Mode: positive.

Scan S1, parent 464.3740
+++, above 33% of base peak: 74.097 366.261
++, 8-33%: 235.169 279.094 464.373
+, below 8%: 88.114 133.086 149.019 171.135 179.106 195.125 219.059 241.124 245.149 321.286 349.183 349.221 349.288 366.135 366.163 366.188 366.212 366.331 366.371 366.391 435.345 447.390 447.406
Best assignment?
Ranked ion formulas (unconfirmed): C28H50NO4+ 0.62. Top candidate: [M+H]+ of C28H49NO4. Assuming C28H50NO4+: fragment formulas: 366.261 C21H36NO4+, 235.169 C15H23O2+, 74.097 C4H12N+. Elutes at 266 s.

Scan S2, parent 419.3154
+++, above 33% of base peak: 149.023 [C8H5O3+] 419.313 [precursor]
++, 8-33%: 71.087 167.033 [C8H7O4+] 251.187 275.163 [C17H23O3+ loss of C9H20O] 293.175 [C17H25O4+ loss of C9H18]
+, below 8%: 57.072 85.101 [C6H13+] 121.026 127.147 [C9H19+] 143.158 191.143 191.159 209.165 251.136 268.227 268.246 358.957 359.035 376.999
What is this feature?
[M+H]+ of C26H42O4; probably Diisononyl phthalate, CC(C)CCCCCCOC(=O)c1ccccc1C(=O)OCCCCCCC(C)C or a near isomer. (p = 0.75). Elutes at 269 s.
Candidates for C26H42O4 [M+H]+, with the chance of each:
Diisononyl phthalate, CC(C)CCCCCCOC(=O)c1ccccc1C(=O)OCCCCCCC(C)C (75%)
Bis(3,5,5-trimethylhexyl) phthalate, CC(CCOC(=O)c1ccccc1C(=O)OCCC(C)CC(C)(C)C)CC(C)(C)C (8%)
not listed (17%)

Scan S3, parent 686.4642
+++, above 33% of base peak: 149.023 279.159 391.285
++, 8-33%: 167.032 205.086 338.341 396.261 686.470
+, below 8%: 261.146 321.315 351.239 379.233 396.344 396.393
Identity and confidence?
Ranked ion formulas (unconfirmed): C40H64NO8+ 0.27. Elutes at 272 s.

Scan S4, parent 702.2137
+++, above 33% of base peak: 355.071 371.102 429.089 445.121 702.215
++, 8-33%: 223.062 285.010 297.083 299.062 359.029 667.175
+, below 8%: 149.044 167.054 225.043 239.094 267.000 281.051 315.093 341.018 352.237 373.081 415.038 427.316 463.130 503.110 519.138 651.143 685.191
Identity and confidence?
Reads as siloxane background ion. (p = 0.95). Elutes at 285 s.

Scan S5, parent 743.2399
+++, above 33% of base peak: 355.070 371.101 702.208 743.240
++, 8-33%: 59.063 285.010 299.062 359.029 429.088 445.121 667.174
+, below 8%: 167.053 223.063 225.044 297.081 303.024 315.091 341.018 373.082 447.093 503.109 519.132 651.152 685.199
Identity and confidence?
Reads as siloxane background ion. (p = 0.95). Elutes at 286 s.

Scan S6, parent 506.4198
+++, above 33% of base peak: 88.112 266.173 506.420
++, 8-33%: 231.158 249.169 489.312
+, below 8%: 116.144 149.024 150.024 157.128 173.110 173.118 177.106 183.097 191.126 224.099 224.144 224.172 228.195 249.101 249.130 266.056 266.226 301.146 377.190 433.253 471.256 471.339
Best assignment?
Low-mass fragments fit 116.144 C7H18N+, 88.112 C5H14N+. Elutes at 291 s.

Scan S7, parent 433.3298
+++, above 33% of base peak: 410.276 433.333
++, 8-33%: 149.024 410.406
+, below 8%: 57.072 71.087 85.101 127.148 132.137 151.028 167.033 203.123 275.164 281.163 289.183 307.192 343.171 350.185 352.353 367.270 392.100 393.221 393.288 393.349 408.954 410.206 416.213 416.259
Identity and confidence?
Composition C27H45O4+; not identified further. A better scan would help confirm this. Some main peaks are unassigned, so the spectrum may be mixed. Elutes at 307 s.

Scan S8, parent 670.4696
+++, above 33% of base peak: 653.442 [C40H61O7+ loss of NH3] 670.471 [precursor]
++, 8-33%: 119.085 [C9H11+] 413.327 [C24H45O5+] 533.383 [C32H53O6+ loss of C8H11NO]
+, below 8%: 267.265 385.294 515.375 [C32H51O5+ loss of C8H13NO2] 519.368 635.418 635.523
Annotation?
Ion C40H64NO7+, likely [M+NH4]+ of C40H60O7; structure open. (p = 0.79). Elutes at 325 s.
Candidates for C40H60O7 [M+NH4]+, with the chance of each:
CCCCCCCCCCCCCCCCCC(=O)OCC(O)C1OC(c2ccc(C)cc2)OC2COC(c3ccc(C)cc3)OC21 (30%)
CCCCCCCCCCCCCCCCCC(=O)OCC(O)C1OC(c2ccc(C)c(C)c2)OC2COC(c3ccccc3)OC21 (in silico) (3%)
CCCCCCCCCCCCCCCC(=O)OCC(O)C1OC(c2ccc(CC)cc2)OC2COC(c3ccc(CC)cc3)OC21 (in silico) (3%)
not listed (64%)

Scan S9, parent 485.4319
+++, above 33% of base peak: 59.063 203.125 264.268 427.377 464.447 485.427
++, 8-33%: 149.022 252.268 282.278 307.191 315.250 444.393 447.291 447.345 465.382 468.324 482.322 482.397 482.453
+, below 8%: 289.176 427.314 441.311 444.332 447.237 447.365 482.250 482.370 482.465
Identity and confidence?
Composition C28H57N2O4+; not identified further. Another ion of the same compound would help confirm this. Some main peaks are unassigned, so the spectrum may be mixed. Elutes at 328 s.

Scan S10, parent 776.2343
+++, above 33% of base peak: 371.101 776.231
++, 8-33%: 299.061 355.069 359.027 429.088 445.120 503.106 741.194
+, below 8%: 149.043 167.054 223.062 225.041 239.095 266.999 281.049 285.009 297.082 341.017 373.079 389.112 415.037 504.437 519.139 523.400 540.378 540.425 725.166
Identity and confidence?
Reads as siloxane background ion. (p = 0.95). Elutes at 330 s.

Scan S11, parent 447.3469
+++, above 33% of base peak: 149.023 [C8H5O3+] 203.127 [C10H19O4+] 427.379 447.349 [precursor]
++, 8-33%: 167.033 [C8H7O4+] 315.253 [C18H35O4+ loss of C10H12] 444.402
+, below 8%: 57.071 59.063 71.086 85.101 139.109 141.163 185.114 204.125 289.181 307.189 [C18H27O4+ loss of C10H20] 357.192 406.313 427.323 444.244 444.267 444.302 444.338
What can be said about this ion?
Ion C28H47O4+, likely [M+H]+ of C28H46O4; structure open. (p = 0.79). Elutes at 340 s.
Candidates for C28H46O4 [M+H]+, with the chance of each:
CC(CC(=O)OCC(C)(C)C)C1CCC2C3C(O)CC4CC(=O)CCC4(C)C3CCC12C (9%)
bis(2-propylheptyl) benzene-1,2-dicarboxylate, CCCCCC(CCC)COC(=O)c1ccccc1C(=O)OCC(CCC)CCCCC (5%)
Didecyl phthalate, CCCCCCCCCCOC(=O)c1ccccc1C(=O)OCCCCCCCCCC (4%)
not listed (82%)

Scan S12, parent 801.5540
+++, above 33% of base peak: 219.174 [C15H23O+] 801.553 [precursor]
++, 8-33%: 447.293 [C24H39N4O4+] 784.525 [C48H70N3O6+ loss of NH3]
+, below 8%: 149.023 203.141 427.379 447.348
What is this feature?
[M+NH4]+ of C48H69N3O6; best candidate, uncertain: Irganox 3114, CC(C)(C)c1cc(Cn2c(=O)n(Cc3cc(C(C)(C)C)c(O)c(C(C)(C)C)c3)c(=O)n(Cc3cc(C(C)(C)C)c(O)c(C(C)(C)C)c3)c2=O)cc(C(C)(C)C)c1O. Likely class: Benzene and substituted derivatives. (p = 0.63). Elutes at 340 s.
Candidates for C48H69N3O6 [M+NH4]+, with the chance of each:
Irganox 3114, CC(C)(C)c1cc(Cn2c(=O)n(Cc3cc(C(C)(C)C)c(O)c(C(C)(C)C)c3)c(=O)n(Cc3cc(C(C)(C)C)c(O)c(C(C)(C)C)c3)c2=O)cc(C(C)(C)C)c1O (63%)
not listed (37%)

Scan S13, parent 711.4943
+++, above 33% of base peak: 531.406 [C33H55O5+ loss of C9H12N2O2] 711.494 [precursor]
++, 8-33%: 59.062
+, below 8%: 241.211 249.111 253.133 273.199 291.204 345.200 345.213 363.220 413.245 527.161 527.258 527.326 527.362 527.401 [C29H55N2O6+ loss of C13H12O] 527.447 [C35H59O3+ loss of C7H8N2O4] 527.469 531.271 531.312 531.332 [C31H47O7+ loss of C11H20N2] 531.360 531.468 531.494
What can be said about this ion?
Tentative composition C42H67N2O7+. Another ion of the same compound would help confirm this. (p = 0.72). Elutes at 342 s.

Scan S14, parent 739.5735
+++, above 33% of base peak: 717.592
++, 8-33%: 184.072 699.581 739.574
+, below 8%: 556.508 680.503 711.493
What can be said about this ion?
Tentative composition C40H81N2NaO6P+. Some main peaks are unassigned, so the spectrum may be mixed. Elutes at 343 s.

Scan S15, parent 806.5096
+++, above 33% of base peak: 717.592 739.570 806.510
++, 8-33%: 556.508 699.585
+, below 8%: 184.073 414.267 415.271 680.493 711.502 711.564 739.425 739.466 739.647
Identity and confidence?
Tentative composition C48H69N3NaO6+. Another ion of the same compound would help confirm this. Some main peaks are unassigned, so the spectrum may be mixed. Elutes at 343 s.

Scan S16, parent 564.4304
+++, above 33% of base peak: 547.401 [C30H59O6S+ loss of NH3] 564.430 [precursor]
++, 8-33%: 120.994 193.016 [C6H9O5S+] 211.026 [C6H11O6S+] 289.182 [C15H29O3S+] 361.205 379.216 [C18H35O6S+ loss of C12H27N]
+, below 8%: 88.112 102.984 133.085 173.086 210.181 252.956 285.168 286.123 286.168 304.178 379.247 383.328 399.326 529.330 529.363 529.393 547.316 547.333 547.360 547.517
Which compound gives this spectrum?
[M+NH4]+ of C30H58O6S; a weak lead is Propanoic acid, 3,3'-sulfonylbis-, didodecyl ester, CCCCCCCCCCCCOC(=O)CCS(=O)(=O)CCC(=O)OCCCCCCCCCCCC or something close to it. (p = 0.60). Elutes at 347 s.
Candidates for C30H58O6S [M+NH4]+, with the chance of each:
Propanoic acid, 3,3'-sulfonylbis-, didodecyl ester, CCCCCCCCCCCCOC(=O)CCS(=O)(=O)CCC(=O)OCCCCCCCCCCCC (60%)
not listed (40%)

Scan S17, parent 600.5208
+++, above 33% of base peak: 277.215 [C18H29O2+] 295.227 [C18H31O3+] 309.242 [C19H33O3+] 327.252 [C19H35O4+] 583.493 [C35H67O6+ loss of NH3]
++, 8-33%: 415.253 453.358 565.486 583.414
+, below 8%: 101.059 133.085 139.111 165.126 167.103 169.123 177.111 183.135 185.118 193.123 197.151 203.131 217.143 [C11H21O4+] 225.145 259.204 291.231 [C19H31O2+] 313.269 327.185 425.328
Best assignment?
Ion C35H70NO6+, likely [M+NH4]+ of C35H66O6; structure open. (p = 0.74). Elutes at 362 s.

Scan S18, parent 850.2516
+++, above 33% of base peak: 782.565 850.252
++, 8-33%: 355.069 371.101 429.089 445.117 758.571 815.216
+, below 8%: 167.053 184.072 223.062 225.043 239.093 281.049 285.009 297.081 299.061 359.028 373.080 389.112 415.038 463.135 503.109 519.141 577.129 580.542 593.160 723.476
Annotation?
Reads as siloxane background ion. A better scan would help confirm this. (p = 0.93). Elutes at 372 s.

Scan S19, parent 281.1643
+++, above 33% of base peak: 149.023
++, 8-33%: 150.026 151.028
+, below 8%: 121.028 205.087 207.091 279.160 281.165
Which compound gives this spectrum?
Tentative composition C16H23O4+. What was isolated is the M+2 isotope of that ion. (p = 0.61). Elutes at 381 s.

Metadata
Organism: Mus musculus
Method: QTOF positive mode
Material: lipid standards
Run type: standard
Title: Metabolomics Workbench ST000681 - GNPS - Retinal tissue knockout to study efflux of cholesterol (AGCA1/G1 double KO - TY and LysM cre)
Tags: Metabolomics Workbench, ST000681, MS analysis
